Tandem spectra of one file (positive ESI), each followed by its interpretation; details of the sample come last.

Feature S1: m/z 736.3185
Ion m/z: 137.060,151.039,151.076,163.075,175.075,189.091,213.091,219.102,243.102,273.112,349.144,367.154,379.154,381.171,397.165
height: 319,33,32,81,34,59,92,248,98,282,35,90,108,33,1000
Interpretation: Ranked ion formulas (unconfirmed): C36H50NO15+ (score 0.53, explains 100%). Top candidate: [M+NH4]+ of C36H46O15. Under C36H50NO15+: fragment formulas: 397.165 C23H25O6+, 379.154 C23H23O5+, 367.154 C22H23O5+, 273.112 C16H17O4+, 243.102 C15H15O3+, 219.102 C13H15O3+, 213.091 C14H13O2+, 189.091 C12H13O2+, 163.075 C10H11O2+, 137.060 C8H9O2+. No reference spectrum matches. Retention time: 2.6 min.

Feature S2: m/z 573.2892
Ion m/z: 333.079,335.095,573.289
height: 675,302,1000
annotation: C11H18NaO10+,C11H20NaO10+,C26H46NaO12+ (precursor)
Interpretation: C26H46NaO12+; most likely C26H46O12 as [M+Na]+. No structure assigned. Retention time: 2.7 min.

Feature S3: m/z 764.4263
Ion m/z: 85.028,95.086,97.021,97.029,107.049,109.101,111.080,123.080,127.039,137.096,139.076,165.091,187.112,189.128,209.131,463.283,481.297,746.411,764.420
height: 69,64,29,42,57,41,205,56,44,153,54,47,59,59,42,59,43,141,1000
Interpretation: Low-mass fragments fit 111.080 C7H11O+, 109.101 C8H13+, 97.029 C5H5O2+, 95.086 C7H11+, 85.028 C4H5O2+. No confident formula. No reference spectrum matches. Retention time: 2.8 min.

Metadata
Source: Cucumis melo
Mass spectrometer: q-exactive
Time: 45 days plant
Material: root
Treatment: untreated seeds (control)
Study: Bacterized plants 2 - control and 3610
Tags: Bacillus, melon
Accession: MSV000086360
